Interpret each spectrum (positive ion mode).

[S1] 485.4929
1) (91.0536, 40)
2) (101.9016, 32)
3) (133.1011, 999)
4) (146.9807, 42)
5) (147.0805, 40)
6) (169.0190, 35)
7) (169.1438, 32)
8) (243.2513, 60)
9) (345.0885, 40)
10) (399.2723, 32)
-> Candidate ion formulas, none certain: C31H65O3+ (score 0.55, explains 50%). If right, neutral C31H64O3, [M+H]+. Fragments with one fitting formula: 133.1011 C10H13+. Elutes at 20.6 min.

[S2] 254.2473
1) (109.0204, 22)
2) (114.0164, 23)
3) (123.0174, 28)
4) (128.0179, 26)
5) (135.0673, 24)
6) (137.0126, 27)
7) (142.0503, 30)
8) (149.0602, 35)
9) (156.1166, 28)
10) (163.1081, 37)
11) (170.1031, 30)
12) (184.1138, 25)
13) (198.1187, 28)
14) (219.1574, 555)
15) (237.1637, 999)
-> Composition C16H32NO+; not identified further. A better scan would help confirm this. Much of the strong signal is not assigned to this ion. Elutes at 20.7 min.

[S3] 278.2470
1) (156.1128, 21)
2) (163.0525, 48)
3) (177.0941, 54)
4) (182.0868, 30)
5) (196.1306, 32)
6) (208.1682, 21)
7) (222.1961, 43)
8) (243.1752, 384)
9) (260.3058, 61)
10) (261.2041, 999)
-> Composition C18H32NO+; not identified further. A better scan would help confirm this. Much of the strong signal is not assigned to this ion. Elutes at 20.7 min.

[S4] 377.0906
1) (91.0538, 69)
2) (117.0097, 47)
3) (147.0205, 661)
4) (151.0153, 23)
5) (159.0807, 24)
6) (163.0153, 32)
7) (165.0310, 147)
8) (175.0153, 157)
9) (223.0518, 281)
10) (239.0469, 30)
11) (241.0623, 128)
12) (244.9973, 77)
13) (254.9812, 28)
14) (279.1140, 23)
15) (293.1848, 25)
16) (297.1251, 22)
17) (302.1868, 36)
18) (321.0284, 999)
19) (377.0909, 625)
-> Likely metal adduct ion. Confidence 0.66. Elutes at 20.8 min.

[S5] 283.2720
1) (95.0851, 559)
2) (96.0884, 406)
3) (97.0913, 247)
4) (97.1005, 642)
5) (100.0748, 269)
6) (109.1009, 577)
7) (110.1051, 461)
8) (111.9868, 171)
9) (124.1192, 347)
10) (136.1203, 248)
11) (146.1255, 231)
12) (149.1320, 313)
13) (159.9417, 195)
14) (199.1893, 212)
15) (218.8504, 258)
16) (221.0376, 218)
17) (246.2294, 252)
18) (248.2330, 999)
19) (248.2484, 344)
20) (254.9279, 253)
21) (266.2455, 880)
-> Losses from the precursor: NH3 to 266.2455. Fragments with one fitting formula: 97.1005 C7H13+. Elutes at 21.4 min.

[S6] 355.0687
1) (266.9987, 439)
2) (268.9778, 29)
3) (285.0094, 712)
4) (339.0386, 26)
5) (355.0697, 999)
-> Likely siloxane background ion. Confidence 0.95. Elutes at 21.7 min.

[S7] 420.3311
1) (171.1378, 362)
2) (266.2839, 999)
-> Best ion formula, uncertain: C22H46NO6+. Confidence 0.65. Elutes at 21.8 min.
Peaks:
- m/z 266.2839 C18H36N+
- m/z 171.1378 C10H19O2+

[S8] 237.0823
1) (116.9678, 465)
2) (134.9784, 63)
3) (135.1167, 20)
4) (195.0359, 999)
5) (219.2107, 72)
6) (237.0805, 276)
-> Reads as calcium adduct ion (CaC8H21O3S+). Confidence 0.93. Elutes at 21.9 min.

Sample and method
Organism: Homo sapiens
Mass spectrometer: LTQ Orbitrap Velos
Time: 7 hours
Treatment: MERS-CoV delta4b mutant infection
Method: lipidomics, positive mode
Material: Calu-3 2B4 cells
Study: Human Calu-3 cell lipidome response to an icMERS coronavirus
